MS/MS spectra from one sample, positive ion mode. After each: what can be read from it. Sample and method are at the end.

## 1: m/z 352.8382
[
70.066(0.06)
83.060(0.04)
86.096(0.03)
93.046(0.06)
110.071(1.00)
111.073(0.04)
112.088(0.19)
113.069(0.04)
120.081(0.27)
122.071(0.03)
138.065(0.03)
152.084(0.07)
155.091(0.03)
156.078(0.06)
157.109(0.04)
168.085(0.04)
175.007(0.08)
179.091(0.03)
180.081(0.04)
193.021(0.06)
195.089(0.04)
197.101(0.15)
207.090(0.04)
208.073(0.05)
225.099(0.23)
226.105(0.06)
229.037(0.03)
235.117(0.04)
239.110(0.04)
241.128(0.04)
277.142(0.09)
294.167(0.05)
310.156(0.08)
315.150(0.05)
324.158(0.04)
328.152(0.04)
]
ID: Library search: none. No confident formula. Small ions: 120.081 C8H10N+, 110.071 C5H8N3+. Possible markers: 120.081 (phenylalanine immonium), 110.071 (histidine immonium). Retention 3.4 min.

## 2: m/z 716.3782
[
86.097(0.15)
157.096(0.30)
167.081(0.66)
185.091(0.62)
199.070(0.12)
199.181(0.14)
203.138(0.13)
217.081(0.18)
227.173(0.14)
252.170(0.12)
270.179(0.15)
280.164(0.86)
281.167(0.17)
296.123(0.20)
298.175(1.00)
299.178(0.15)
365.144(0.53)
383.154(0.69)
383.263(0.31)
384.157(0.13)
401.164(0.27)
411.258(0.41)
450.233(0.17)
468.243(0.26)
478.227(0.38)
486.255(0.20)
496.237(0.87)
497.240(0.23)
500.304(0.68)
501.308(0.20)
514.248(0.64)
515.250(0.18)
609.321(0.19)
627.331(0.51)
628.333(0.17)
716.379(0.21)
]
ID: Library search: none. No confident formula. Small ions: 86.097 C5H12N+. Retention 3.4 min.

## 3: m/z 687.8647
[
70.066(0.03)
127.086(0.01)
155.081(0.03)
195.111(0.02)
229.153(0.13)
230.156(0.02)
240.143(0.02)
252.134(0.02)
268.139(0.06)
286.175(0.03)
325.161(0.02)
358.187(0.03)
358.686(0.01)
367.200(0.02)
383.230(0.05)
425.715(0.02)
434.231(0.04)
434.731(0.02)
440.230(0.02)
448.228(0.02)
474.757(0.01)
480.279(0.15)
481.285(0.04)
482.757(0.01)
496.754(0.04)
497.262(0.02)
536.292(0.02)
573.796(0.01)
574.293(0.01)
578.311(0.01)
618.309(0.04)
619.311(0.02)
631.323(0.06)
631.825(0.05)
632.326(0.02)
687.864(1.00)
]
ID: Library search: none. No confident formula. Retention 3.5 min.

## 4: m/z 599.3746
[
70.066(0.05)
110.072(0.04) C5H8N3+
136.075(0.02)
181.097(0.02)
183.148(0.20)
187.143(0.22)
189.122(0.05)
197.131(0.02)
211.144(0.15) C11H19N2O2+
212.145(0.02)
215.138(0.18)
286.176(0.33) C11H22N6O3+•
287.179(0.07)
495.270(0.02)
525.292(0.02)
539.293(0.03)
597.308(1.00)
]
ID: Ion C28H51N6O8+, likely [M+H]+ of C28H50N6O8; structure open. Likely class: Polypeptides. Estimated probability 0.74. Retention 3.7 min.

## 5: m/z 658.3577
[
70.065(0.18) C4H8N+
129.102(0.05) C6H13N2O+
169.097(0.07) C8H13N2O2+
195.113(0.12) C10H15N2O2+
226.117(0.08)
233.130(0.06)
263.133(0.04)
279.133(1.00)
280.137(0.18)
282.162(0.07) C17H20N3O+
290.173(0.06) C13H20N7O+
324.204(0.12) C15H26N5O3+
324.699(0.05)
330.184(0.09)
330.683(0.07)
338.201(0.40)
338.703(0.14)
368.201(0.13)
372.733(0.11)
386.725(0.38)
387.225(0.19) C17H31N4O6+
394.204(0.08) C24H28NO4+
421.252(0.05)
435.251(0.20)
435.752(0.12)
453.292(0.11)
454.297(0.05)
481.289(0.09)
483.779(0.07)
484.278(0.06) C22H38N5O7+
519.296(0.08)
544.273(0.16)
545.274(0.05)
578.338(0.07)
641.324(0.06)
658.364(0.05) precursor
]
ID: Ion formula probably C32H48N7O8+. Estimated probability 0.67. Retention 3.4 min.

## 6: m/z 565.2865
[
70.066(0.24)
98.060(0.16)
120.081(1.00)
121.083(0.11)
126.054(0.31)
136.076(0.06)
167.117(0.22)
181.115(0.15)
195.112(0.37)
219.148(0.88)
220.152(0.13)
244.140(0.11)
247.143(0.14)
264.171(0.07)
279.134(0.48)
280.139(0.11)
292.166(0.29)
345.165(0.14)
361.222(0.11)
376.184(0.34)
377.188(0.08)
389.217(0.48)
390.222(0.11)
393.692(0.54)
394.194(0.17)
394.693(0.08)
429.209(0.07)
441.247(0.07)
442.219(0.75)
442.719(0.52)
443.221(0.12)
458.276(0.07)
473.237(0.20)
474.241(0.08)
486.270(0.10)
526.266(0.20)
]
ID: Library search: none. No confident formula. Small ions: 136.076 C8H10NO+, 98.060 C5H8NO+, 70.066 C4H8N+. Possible markers: 70.066 (proline immonium). Retention 3.7 min.

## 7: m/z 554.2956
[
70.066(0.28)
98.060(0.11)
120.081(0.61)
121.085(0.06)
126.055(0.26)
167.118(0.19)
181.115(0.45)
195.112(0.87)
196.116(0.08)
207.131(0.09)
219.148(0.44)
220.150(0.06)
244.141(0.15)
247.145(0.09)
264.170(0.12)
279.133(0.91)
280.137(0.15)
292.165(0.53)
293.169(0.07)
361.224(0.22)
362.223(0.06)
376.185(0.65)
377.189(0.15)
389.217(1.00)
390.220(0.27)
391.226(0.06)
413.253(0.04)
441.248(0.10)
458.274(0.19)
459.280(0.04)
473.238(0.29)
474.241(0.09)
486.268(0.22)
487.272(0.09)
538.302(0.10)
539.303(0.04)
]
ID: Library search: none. No confident formula. Small ions: 126.055 C6H8NO2+, 120.081 C8H10N+, 98.060 C5H8NO+, 70.066 C4H8N+. Possible markers: 120.081 (phenylalanine immonium), 70.066 (proline immonium). Retention 3.7 min.

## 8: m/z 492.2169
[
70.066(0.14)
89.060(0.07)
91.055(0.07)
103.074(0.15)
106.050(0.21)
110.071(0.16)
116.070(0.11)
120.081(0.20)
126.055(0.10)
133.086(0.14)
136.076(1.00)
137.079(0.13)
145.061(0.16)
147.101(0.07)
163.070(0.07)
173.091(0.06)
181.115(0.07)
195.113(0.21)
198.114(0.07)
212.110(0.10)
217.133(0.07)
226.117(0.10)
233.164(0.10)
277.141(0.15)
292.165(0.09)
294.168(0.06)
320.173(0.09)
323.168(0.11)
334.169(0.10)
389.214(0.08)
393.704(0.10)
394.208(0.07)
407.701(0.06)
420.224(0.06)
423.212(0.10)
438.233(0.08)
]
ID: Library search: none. No confident formula. Small ions: 145.061 C5H9N2O3+, 136.076 C8H10NO+, 133.086 C6H13O3+, 126.055 C6H8NO2+, 120.081 C8H10N+, 110.071 C5H8N3+, 106.050 C3H8NO3+, 91.055 C7H7+, 89.060 C4H9O2+. Possible markers: 136.076 (tyrosine immonium), 120.081 (phenylalanine immonium), 110.071 (histidine immonium). Retention 3.6 min.

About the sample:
Sample origin: Homo sapiens
Mass spectrometer: maXis
Material: saliva
Time: time point 6
Extract: methanol
Title: SEED - Saliva Metabolomics
MassIVE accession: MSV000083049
